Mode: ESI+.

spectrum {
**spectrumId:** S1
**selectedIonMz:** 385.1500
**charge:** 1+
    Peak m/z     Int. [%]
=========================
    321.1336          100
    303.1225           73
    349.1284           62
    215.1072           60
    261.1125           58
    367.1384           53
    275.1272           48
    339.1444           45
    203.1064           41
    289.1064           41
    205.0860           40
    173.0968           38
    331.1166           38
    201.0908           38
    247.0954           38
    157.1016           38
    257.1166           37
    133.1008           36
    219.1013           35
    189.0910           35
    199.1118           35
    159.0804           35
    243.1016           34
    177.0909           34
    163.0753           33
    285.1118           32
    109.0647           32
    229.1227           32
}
Precursor loses 2 H2O to 349.1284, CH2O2 to 339.1444, CH2O2 + H2O to 321.1336, C6H12O6 to 205.0860. Ion C18H25O9+, likely [M+H]+ of C18H24O9; structure open. Confidence 0.81. Elutes at 277 s.

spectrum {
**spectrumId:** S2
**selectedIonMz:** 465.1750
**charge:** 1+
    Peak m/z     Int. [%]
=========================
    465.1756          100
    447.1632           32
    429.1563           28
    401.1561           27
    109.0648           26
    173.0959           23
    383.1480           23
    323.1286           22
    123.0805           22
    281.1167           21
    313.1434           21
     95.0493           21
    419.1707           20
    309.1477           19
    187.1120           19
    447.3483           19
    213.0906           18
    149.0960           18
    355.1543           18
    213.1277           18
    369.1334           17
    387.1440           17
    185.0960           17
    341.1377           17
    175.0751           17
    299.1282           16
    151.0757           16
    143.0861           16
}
Precursor loses CH2O2 to 419.1707. Ion C23H29O10+, likely [M+H]+ of C23H28O10; structure open. Confidence 0.84. Elutes at 327 s.

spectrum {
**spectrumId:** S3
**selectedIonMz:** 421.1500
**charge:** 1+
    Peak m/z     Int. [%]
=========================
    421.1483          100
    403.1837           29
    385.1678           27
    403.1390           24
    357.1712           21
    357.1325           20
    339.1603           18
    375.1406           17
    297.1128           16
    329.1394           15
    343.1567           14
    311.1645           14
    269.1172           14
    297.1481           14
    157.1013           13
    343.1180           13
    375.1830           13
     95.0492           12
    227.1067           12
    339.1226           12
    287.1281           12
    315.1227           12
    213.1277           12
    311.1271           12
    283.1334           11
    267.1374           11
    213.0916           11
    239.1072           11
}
Precursor loses H2O to 403.1390. The ion is C21H25O9+. Confidence 0.92. Elutes at 318 s.

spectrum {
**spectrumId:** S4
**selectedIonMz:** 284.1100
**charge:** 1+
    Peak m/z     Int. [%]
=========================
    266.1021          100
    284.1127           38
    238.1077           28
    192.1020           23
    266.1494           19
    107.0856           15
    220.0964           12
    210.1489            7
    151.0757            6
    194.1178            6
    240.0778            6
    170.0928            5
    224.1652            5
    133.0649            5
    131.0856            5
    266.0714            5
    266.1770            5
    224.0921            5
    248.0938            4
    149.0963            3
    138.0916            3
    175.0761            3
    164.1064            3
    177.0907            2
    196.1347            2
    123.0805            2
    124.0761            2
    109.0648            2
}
Ion formula probably C13H18NO6+. Confidence 0.80. Elutes at 189 s.

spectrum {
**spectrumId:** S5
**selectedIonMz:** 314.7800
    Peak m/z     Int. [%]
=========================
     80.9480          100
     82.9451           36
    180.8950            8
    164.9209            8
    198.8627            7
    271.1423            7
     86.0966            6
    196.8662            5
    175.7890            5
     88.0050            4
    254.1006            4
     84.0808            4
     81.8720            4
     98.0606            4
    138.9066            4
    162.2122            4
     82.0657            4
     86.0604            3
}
Reads as inorganic or metal-containing ion. Confidence 0.80. Elutes at 38 s.

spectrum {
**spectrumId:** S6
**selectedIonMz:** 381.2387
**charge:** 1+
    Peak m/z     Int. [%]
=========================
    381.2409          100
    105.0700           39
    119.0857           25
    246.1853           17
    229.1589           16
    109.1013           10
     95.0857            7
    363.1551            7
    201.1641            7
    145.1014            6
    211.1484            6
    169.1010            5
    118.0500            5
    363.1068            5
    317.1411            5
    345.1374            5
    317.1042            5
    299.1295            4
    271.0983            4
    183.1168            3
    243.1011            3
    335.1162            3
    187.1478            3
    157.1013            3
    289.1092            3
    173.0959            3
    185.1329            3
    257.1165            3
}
Low-mass fragments fit 169.1010 C13H13+, 119.0857 C9H11+, 118.0500 C4H8NO3+, 109.1013 C8H13+, 105.0700 C8H9+, 95.0857 C7H11+. Tentative formulas, best first: C20H33N2O5+ (score 0.20, explains 65%). Elutes at 222 s.

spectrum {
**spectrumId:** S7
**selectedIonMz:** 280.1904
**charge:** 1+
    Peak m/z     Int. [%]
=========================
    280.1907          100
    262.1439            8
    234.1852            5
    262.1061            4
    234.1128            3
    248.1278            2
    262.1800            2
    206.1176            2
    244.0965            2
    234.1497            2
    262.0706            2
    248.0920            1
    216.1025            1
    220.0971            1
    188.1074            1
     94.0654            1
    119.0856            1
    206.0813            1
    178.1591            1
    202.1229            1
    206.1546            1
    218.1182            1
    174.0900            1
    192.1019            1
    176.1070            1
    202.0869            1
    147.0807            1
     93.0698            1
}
Precursor loses H2O to 262.1800, CH2O2 to 234.1852, C2H6O to 234.1497. Ion formula probably C16H26NO3+. Elutes at 220 s.

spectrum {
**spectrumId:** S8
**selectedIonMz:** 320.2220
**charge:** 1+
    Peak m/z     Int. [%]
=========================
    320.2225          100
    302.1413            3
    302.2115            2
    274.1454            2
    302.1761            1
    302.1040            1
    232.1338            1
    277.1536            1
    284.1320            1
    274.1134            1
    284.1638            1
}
Precursor loses H2O to 302.2115. Ion formula probably C19H30NO3+. Elutes at 260 s.

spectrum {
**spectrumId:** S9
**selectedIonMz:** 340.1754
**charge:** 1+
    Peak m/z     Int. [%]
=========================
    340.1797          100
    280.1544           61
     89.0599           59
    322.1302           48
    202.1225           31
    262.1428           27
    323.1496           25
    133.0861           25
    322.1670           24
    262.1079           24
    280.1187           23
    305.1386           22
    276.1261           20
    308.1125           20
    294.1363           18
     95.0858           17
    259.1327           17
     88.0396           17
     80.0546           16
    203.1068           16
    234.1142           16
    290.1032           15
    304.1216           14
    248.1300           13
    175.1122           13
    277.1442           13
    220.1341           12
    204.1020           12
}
Precursor loses NH3 to 323.1496, H2O + NH3 to 305.1386, C2H4O2 to 280.1544. Low-mass fragments fit 133.0861 C6H13O3+, 95.0858 C7H11+, 89.0599 C4H9O2+, 88.0396 C3H6NO2+. Commonly read as 133.0861 (polyethylene glycol unit), 89.0599 (polyethylene glycol unit), though other structures fit. Elutes at 288 s.

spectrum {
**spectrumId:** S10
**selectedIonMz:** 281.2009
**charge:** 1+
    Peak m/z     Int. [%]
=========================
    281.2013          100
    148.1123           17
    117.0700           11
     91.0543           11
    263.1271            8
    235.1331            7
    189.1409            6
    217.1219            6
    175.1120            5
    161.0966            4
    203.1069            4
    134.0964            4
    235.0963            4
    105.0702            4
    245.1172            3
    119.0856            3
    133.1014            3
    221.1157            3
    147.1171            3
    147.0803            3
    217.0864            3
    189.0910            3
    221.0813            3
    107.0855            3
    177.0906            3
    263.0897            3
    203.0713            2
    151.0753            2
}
Low-mass fragments fit 148.1123 C10H14N+, 147.1171 C11H15+, 134.0964 C9H12N+, 133.1014 C10H13+, 119.0856 C9H11+, 117.0700 C9H9+, 105.0702 C8H9+, 91.0543 C7H7+. Commonly read as 91.0543 (benzyl or tropylium), though other structures fit. Tentative formulas, best first: C19H25N2+ (score 0.12, explains 44%). Elutes at 301 s.

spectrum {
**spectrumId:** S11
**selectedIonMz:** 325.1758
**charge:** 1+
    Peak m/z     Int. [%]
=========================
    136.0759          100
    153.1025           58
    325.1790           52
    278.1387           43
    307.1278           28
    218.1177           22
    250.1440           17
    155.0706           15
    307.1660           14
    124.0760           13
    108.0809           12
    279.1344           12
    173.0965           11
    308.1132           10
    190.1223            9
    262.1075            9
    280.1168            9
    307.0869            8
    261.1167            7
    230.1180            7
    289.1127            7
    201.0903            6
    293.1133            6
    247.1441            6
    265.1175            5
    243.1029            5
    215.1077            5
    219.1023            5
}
Precursor loses H2O to 307.1660, C2H6O to 279.1344, C2H5NO2 to 250.1440. Low-mass fragments fit 155.0706 C8H11O3+, 153.1025 C8H13N2O+, 136.0759 C8H10NO+, 124.0760 C7H10NO+, 108.0809 C7H10N+. Commonly read as 136.0759 (tyrosine immonium), though other structures fit. Tentative formulas, best first: C16H25N2O5+ (score 0.89, explains 77%). The first would be C16H24N2O5 as [M+H]+. Elutes at 181 s.

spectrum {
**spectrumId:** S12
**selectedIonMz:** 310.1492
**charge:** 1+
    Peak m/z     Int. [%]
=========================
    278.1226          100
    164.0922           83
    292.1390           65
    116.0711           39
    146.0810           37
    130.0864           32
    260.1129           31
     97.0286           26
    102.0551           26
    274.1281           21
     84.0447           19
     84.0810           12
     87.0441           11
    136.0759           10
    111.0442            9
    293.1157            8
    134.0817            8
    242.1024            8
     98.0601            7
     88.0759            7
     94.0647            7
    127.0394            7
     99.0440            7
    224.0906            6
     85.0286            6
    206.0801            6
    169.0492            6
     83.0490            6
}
Precursor loses H2O to 292.1390, CH4O to 278.1226, C6H10O4 to 164.0922, C6H12O6 to 130.0864. The ion is C12H24NO8+. Confidence 0.99. Elutes at 52 s.

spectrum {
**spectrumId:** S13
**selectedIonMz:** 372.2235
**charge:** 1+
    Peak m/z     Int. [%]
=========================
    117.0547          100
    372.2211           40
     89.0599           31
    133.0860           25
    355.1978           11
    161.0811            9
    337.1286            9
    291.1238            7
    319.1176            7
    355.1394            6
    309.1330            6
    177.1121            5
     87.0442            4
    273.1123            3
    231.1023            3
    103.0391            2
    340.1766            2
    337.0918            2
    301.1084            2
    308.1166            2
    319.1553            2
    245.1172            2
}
Precursor loses NH3 to 355.1978. Tentatively COC(=O)COCCOCCOCCOCCOCCOCCO or a related isomer (C15H30O9, [M+NH4]+). Class: Carboxylic acids and derivatives. Confidence 0.52. Elutes at 243 s.
Structure candidates for C15H30O9 [M+NH4]+, most likely first: COC(=O)COCCOCCOCCOCCOCCOCCO: 17% | O=C(O)CCOCCOCCOCCOCCOCCOCCO: 4% | something else: 79%

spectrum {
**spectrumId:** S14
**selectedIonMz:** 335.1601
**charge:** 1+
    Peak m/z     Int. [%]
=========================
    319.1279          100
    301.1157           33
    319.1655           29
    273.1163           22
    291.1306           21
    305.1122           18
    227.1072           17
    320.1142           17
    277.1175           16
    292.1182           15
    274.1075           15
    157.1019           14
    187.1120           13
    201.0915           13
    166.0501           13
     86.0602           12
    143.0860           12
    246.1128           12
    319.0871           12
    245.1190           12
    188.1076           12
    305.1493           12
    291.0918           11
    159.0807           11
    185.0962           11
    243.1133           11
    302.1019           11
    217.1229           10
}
Precursor loses CH2O to 305.1493. Low-mass fragments fit 143.0860 C11H11+, 86.0602 C4H8NO+. Elutes at 187 s.

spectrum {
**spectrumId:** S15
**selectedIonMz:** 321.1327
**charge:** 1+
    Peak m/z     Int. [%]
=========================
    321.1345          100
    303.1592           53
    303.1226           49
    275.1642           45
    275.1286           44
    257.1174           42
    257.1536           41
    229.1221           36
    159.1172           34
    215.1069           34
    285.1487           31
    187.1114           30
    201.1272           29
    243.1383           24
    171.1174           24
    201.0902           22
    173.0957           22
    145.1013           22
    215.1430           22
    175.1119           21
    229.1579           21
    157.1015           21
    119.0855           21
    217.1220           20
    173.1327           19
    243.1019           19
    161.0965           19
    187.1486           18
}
Precursor loses H2O to 303.1226, CH2O2 to 275.1286, CH2O2 + H2O to 257.1174. Ion C17H21O6+, likely [M+H]+ of C17H20O6; structure open. Confidence 0.89. Elutes at 326 s.

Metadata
Source given for the study: environmental samples
Instrument: Q Exactive
Latitude and longitude as deposited: 34.85 N, 121.54 W
Extract: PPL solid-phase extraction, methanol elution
Material: seawater dissolved organic matter
Method: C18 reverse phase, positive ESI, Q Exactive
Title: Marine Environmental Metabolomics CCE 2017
